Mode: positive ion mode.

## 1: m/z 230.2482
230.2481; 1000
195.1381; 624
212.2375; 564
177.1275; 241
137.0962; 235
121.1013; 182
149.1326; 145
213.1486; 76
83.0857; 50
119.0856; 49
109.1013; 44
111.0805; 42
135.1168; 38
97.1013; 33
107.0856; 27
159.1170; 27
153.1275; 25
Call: Ion formula probably C14H32NO+. Eluted at 6.7 min.

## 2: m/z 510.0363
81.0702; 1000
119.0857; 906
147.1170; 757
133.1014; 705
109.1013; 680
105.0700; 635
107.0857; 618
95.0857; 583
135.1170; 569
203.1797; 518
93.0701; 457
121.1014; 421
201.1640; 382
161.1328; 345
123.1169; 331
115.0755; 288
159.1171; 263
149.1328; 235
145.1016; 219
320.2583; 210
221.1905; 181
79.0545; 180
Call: Low-mass fragments fit 161.1328 C12H17+, 159.1171 C12H15+, 149.1328 C11H17+, 147.1170 C11H15+, 145.1016 C11H13+, 135.1170 C10H15+, 133.1014 C10H13+, 123.1169 C9H15+, 121.1014 C9H13+, 119.0857 C9H11+, 115.0755 C6H11O2+, 109.1013 C8H13+, 107.0857 C8H11+, 105.0700 C8H9+, 95.0857 C7H11+, 93.0701 C7H9+, 81.0702 C6H9+, 79.0545 C6H7+. Formula: undetermined. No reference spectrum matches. Eluted at 6.9 min.

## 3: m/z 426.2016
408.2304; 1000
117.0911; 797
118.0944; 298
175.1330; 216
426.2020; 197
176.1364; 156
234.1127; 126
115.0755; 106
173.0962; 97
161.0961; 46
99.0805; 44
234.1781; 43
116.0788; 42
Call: Ion formula probably C23H28N3O5+. A better scan would help confirm this. Eluted at 6.9 min.

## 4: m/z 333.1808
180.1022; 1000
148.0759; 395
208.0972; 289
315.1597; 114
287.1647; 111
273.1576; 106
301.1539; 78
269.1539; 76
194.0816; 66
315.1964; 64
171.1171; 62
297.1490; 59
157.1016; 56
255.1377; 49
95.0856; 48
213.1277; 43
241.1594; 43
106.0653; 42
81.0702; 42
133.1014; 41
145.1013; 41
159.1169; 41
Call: Likely formula C18H24N2O4 ([M+H]+, ion C18H25N2O4+). Eluted at 7.0 min.
Fragment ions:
- 81.0702 = C6H9+
- 95.0856 = C7H11+
- 106.0653 = C7H8N+
- 133.1014 = C10H13+
- 145.1013 = C11H13+
- 148.0759 = C9H10NO+
- 157.1016 = C12H13+
- 159.1169 = C12H15+
- 171.1171 = C13H15+
- 180.1022 = C10H14NO2+
- 194.0816 = C10H12NO3+
- 208.0972 = C11H14NO3+
- 213.1277 = C15H17O+
- 241.1594 = C17H21O+ loss of CH4N2O3
- 255.1377 = C17H19O2+ loss of CH6N2O2

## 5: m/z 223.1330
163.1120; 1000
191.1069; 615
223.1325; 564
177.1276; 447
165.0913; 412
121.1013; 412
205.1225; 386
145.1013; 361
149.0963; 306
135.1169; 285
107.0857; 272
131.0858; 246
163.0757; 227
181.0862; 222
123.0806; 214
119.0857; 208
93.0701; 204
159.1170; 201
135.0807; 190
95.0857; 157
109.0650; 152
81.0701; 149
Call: Ion formula C13H19O3+; adduct and structure open. A better scan would help confirm this. Eluted at 7.1 min.
Fragment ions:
- 81.0701 = C6H9+
- 93.0701 = C7H9+
- 95.0857 = C7H11+
- 107.0857 = C8H11+
- 109.0650 = C7H9O+
- 119.0857 = C9H11+
- 121.1013 = C9H13+
- 123.0806 = C8H11O+
- 131.0858 = C10H11+ loss of C3H8O3
- 135.0807 = C9H11O+ loss of C4H8O2
- 135.1169 = C10H15+ loss of C3H4O3
- 145.1013 = C11H13+ loss of C2H6O3
- 149.0963 = C10H13O+ loss of C3H6O2
- 159.1170 = C12H15+ loss of CH2O2 + H2O
- 163.0757 = C10H11O2+ loss of C3H8O
- 163.1120 = C11H15O+ loss of C2H4O2
- 165.0913 = C10H13O2+ loss of C3H6O
- 177.1276 = C12H17O+ loss of CH2O2
- 181.0862 = C10H13O3+ loss of C3H6
- 191.1069 = C12H15O2+ loss of CH4O
- 205.1225 = C13H17O2+ loss of H2O
- 223.1325 = C13H19O3+ precursor

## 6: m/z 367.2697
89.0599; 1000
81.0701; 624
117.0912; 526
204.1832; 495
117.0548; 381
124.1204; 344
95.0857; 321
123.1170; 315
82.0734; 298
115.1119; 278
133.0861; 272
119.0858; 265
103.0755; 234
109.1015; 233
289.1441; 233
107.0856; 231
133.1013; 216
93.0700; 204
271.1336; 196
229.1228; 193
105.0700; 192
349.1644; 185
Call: Likely formula C18H38O7 ([M+H]+, ion C18H39O7+). Class: Organooxygen compounds. A better scan would help confirm this. Eluted at 7.3 min.
Fragment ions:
- 81.0701 = C6H9+
- 89.0599 = C4H9O2+
- 93.0700 = C7H9+
- 95.0857 = C7H11+
- 103.0755 = C5H11O2+
- 105.0700 = C8H9+
- 107.0856 = C8H11+
- 109.1015 = C8H13+
- 115.1119 = C7H15O+
- 117.0548 = C5H9O3+
- 117.0912 = C6H13O2+
- 119.0858 = C9H11+
- 123.1170 = C9H15+
- 133.0861 = C6H13O3+
- 133.1013 = C10H13+

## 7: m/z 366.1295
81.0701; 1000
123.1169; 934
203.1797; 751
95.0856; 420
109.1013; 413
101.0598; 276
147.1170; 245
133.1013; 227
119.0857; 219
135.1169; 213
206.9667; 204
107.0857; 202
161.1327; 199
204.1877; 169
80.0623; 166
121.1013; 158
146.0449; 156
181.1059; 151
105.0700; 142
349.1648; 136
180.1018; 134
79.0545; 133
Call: Low-mass fragments fit 161.1327 C12H17+, 147.1170 C11H15+, 146.0449 C5H8NO4+, 135.1169 C10H15+, 133.1013 C10H13+, 123.1169 C9H15+, 121.1013 C9H13+, 119.0857 C9H11+, 109.1013 C8H13+, 107.0857 C8H11+, 105.0700 C8H9+, 101.0598 C5H9O2+, 95.0856 C7H11+, 81.0701 C6H9+, 79.0545 C6H7+. Ranked ion formulas (unconfirmed): C19H25ClNO2S+ (score 0.44, explains 89%). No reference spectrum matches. Eluted at 7.4 min.

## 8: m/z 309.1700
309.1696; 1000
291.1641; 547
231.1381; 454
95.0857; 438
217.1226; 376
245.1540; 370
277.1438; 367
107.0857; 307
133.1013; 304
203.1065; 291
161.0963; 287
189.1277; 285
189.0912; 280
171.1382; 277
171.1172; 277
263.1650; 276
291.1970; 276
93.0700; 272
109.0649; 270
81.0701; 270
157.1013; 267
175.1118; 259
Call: Ion formula C17H25O5+; adduct and structure open. Eluted at 7.5 min.
Fragment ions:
- 81.0701 = C6H9+
- 93.0700 = C7H9+
- 95.0857 = C7H11+
- 107.0857 = C8H11+
- 109.0649 = C7H9O+
- 133.1013 = C10H13+
- 157.1013 = C12H13+
- 161.0963 = C11H13O+
- 171.1172 = C13H15+
- 171.1382 = C10H19O2+
- 175.1118 = C12H15O+
- 189.0912 = C12H13O2+
- 189.1277 = C13H17O+
- 203.1065 = C13H15O2+
- 217.1226 = C14H17O2+ loss of C3H8O3
- 231.1381 = C15H19O2+ loss of C2H6O3
- 245.1540 = C16H21O2+ loss of CH2O2 + H2O
- 263.1650 = C16H23O3+ loss of CH2O2
- 277.1438 = C16H21O4+ loss of CH4O
- 309.1696 = C17H25O5+ precursor

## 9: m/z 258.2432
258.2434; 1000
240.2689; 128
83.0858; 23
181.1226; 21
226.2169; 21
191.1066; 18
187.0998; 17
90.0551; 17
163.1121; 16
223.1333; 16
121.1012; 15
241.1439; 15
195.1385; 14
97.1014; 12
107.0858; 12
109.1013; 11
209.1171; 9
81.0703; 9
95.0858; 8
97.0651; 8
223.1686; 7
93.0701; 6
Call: Ion formula probably C15H32NO2+. Eluted at 7.6 min.

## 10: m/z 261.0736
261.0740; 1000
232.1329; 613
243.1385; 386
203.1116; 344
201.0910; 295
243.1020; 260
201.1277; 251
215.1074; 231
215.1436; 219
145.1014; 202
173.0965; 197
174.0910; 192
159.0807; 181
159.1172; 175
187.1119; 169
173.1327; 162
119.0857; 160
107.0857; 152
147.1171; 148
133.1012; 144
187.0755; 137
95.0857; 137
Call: Likely formula C12H14O5 ([M+Na]+, ion C12H14NaO5+). Eluted at 7.6 min.

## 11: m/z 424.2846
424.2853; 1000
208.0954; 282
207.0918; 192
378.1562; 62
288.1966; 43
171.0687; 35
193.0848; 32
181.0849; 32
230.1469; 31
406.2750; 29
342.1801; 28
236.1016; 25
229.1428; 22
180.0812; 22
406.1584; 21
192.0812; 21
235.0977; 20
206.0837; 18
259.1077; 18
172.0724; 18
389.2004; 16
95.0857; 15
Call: Mass differences fit H2O to 406.2750. Low-mass fragments fit 95.0857 C7H11+. Formula: undetermined. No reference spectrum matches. Eluted at 7.8 min.

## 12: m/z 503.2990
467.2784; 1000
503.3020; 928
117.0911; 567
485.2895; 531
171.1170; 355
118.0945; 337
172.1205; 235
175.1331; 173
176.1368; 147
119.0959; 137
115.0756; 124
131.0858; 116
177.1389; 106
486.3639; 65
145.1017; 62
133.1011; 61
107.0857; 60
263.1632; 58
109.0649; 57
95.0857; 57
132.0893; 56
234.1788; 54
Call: Mass differences fit H2O to 485.2895, 2 H2O to 467.2784. Low-mass fragments fit 171.1170 C13H15+, 145.1017 C11H13+, 133.1011 C10H13+, 131.0858 C10H11+, 117.0911 C6H13O2+, 115.0756 C6H11O2+, 109.0649 C7H9O+, 107.0857 C8H11+, 95.0857 C7H11+. Formula: undetermined. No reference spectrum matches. Eluted at 7.8 min.

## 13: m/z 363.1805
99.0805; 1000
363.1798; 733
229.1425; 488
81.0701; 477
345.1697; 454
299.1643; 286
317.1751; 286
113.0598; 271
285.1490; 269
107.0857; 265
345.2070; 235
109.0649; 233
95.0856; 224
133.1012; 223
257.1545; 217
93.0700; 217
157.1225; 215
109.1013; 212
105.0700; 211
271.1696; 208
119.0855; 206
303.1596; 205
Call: Likely formula C20H26O6 ([M+H]+, ion C20H27O6+). Eluted at 7.8 min.
Fragment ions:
- 81.0701 = C6H9+
- 93.0700 = C7H9+
- 95.0856 = C7H11+
- 99.0805 = C6H11O+
- 105.0700 = C8H9+
- 107.0857 = C8H11+
- 109.0649 = C7H9O+
- 109.1013 = C8H13+
- 113.0598 = C6H9O2+
- 119.0855 = C9H11+
- 133.1012 = C10H13+
- 157.1225 = C9H17O2+
- 257.1545 = C17H21O2+
- 271.1696 = C18H23O2+ loss of C2H4O4
- 285.1490 = C18H21O3+ loss of C2H6O3
- 299.1643 = C19H23O3+ loss of CH2O2 + H2O
- 303.1596 = C18H23O4+ loss of C2H4O2
- 317.1751 = C19H25O4+ loss of CH2O2
- 345.1697 = C20H25O5+ loss of H2O
- 363.1798 = C20H27O6+ precursor

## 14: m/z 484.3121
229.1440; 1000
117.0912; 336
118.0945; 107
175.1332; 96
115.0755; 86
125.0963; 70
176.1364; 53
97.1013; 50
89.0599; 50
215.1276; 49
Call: Likely formula C22H42O10 ([M+NH4]+, ion C22H46NO10+). A better scan would help confirm this. Eluted at 7.9 min.
Fragment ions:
- 89.0599 = C4H9O2+
- 97.1013 = C7H13+
- 115.0755 = C6H11O2+
- 117.0912 = C6H13O2+
- 125.0963 = C8H13O+
- 175.1332 = C9H19O3+
- 215.1276 = C11H19O4+
- 229.1440 = C12H21O4+

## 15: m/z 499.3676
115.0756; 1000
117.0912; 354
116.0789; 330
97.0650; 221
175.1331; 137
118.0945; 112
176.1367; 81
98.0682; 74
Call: Ion formula probably C24H52NO9+. The selected precursor is its M+1 isotope peak. Eluted at 8.0 min.

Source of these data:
Source given for the study: environmental samples
Instrument: Q Exactive
Sample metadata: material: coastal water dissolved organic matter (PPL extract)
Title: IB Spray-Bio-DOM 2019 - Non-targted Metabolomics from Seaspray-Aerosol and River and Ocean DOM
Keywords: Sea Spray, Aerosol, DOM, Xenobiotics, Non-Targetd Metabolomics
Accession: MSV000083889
